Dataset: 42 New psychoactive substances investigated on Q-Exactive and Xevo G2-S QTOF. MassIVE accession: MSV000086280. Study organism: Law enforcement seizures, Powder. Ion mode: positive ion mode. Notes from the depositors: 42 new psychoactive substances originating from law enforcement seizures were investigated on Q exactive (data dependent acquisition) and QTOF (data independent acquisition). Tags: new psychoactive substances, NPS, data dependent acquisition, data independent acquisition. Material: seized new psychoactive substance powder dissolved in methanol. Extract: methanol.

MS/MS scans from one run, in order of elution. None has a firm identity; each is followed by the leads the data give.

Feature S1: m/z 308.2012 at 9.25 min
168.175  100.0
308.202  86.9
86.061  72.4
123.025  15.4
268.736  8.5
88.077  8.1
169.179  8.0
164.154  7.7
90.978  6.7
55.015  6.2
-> Candidate ion formulas, none certain: C21H26NO+ 0.88. The first would be C21H25NO as [M+H]+. Assuming C21H26NO+: fragment formulas: 88.077 C4H10NO+, 86.061 C4H8NO+.

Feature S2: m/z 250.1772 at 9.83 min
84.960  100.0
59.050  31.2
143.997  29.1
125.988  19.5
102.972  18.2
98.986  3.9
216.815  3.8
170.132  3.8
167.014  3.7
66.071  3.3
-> Best ion formula, uncertain: C13H25NNaO2+. Another ion of the same compound would help confirm this. Much of the strong signal is not assigned to this ion.

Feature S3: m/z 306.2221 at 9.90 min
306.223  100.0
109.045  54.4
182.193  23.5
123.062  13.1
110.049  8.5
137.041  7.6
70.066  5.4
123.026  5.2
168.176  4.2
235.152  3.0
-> Fragments with one fitting formula: 168.176 C11H22N+, 70.066 C4H8N+.

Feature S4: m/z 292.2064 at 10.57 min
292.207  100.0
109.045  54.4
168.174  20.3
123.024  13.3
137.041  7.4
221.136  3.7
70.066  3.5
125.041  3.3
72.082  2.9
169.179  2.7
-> [M+H]+ of C18H26FNO; best candidate, uncertain: 1-(4-fluorophenyl)-2-pyrrolidin-1-yloctan-1-one, CCCCCCC(C(=O)c1ccc(F)cc1)N1CCCC1. Likely class: Organooxygen compounds.
Chance of each structure for C18H26FNO [M+H]+: 58% 1-(4-fluorophenyl)-2-pyrrolidin-1-yloctan-1-one, CCCCCCC(C(=O)c1ccc(F)cc1)N1CCCC1; 42% none of these
Peaks: 70.066 C4H8N+; 72.082 C4H10N+; 109.045 C7H6F+; 125.041 C7H6FO+; 137.041 C8H6FO+; 168.174 C11H22N+; 292.207 C18H27FNO+ (precursor)

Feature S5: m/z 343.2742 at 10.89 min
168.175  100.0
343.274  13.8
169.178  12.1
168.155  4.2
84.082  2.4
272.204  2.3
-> Candidate ion formulas, none certain: C22H35N2O+ 0.86. The first would be C22H34N2O as [M+H]+. Fragments with one fitting formula: 168.175 C11H22N+.

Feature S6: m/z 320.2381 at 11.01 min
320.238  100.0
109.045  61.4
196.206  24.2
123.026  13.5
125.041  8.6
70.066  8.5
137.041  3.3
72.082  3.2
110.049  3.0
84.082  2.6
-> Fragments with one fitting formula: 72.082 C4H10N+, 70.066 C4H8N+.

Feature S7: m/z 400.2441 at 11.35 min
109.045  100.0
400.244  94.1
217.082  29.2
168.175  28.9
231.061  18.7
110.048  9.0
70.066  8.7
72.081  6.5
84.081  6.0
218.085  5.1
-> Fragments with one fitting formula: 168.175 C11H22N+, 84.081 C5H10N+, 72.081 C4H10N+, 70.066 C4H8N+.

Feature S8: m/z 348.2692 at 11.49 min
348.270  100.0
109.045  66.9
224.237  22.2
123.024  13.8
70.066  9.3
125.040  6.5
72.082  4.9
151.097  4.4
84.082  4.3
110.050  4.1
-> Fragments with one fitting formula: 84.082 C5H10N+, 72.082 C4H10N+, 70.066 C4H8N+.

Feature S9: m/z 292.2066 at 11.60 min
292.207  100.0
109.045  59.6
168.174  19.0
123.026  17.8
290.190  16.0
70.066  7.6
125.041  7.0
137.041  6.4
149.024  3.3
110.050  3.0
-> [M+H]+ of C18H26FNO; best candidate, uncertain: 1-(4-fluorophenyl)-2-pyrrolidin-1-yloctan-1-one, CCCCCCC(C(=O)c1ccc(F)cc1)N1CCCC1.
Chance of each structure for C18H26FNO [M+H]+: 56% 1-(4-fluorophenyl)-2-pyrrolidin-1-yloctan-1-one, CCCCCCC(C(=O)c1ccc(F)cc1)N1CCCC1; 44% none of these
Peaks: 70.066 C4H8N+; 109.045 C7H6F+; 123.026 C7H4FO+; 125.041 C7H6FO+; 137.041 C8H6FO+; 168.174 C11H22N+; 292.207 C18H27FNO+ (precursor)

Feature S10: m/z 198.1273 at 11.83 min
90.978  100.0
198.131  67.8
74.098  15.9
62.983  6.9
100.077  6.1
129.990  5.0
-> Fragments with one fitting formula: 100.077 C5H10NO+, 74.098 C4H12N+.

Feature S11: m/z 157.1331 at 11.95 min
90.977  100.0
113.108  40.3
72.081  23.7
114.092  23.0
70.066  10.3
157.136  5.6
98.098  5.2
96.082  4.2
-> Best ion formula, uncertain: C8H17N2O+. Much of the strong signal is not assigned to this ion.

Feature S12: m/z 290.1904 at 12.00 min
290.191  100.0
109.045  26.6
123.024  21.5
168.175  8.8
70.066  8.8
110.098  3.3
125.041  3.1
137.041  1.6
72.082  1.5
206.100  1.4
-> Fragments with one fitting formula: 168.175 C11H22N+, 110.098 C7H12N+, 72.082 C4H10N+, 70.066 C4H8N+. Commonly read as 70.066 (proline immonium), though other structures fit.

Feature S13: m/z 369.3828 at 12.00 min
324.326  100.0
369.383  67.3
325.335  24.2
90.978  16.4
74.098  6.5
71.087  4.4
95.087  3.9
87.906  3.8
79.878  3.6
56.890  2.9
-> Likely Stearamidopropyl dimethylamine, CCCCCCCCCCCCCCCCCC(=O)NCCCN(C)C or a close isomer (C23H48N2O, [M+H]+). Likely class: Fatty Acyls.
Chance of each structure for C23H48N2O [M+H]+: 76% Stearamidopropyl dimethylamine, CCCCCCCCCCCCCCCCCC(=O)NCCCN(C)C; 3% N-[3-(dimethylamino)propyl]-16-methylheptadecanamide, CC(C)CCCCCCCCCCCCCCC(=O)NCCCN(C)C; 21% none of these
Peaks: 71.087 C5H11+; 74.098 C4H12N+; 324.326 C21H42NO+; 369.383 C23H49N2O+ (precursor)
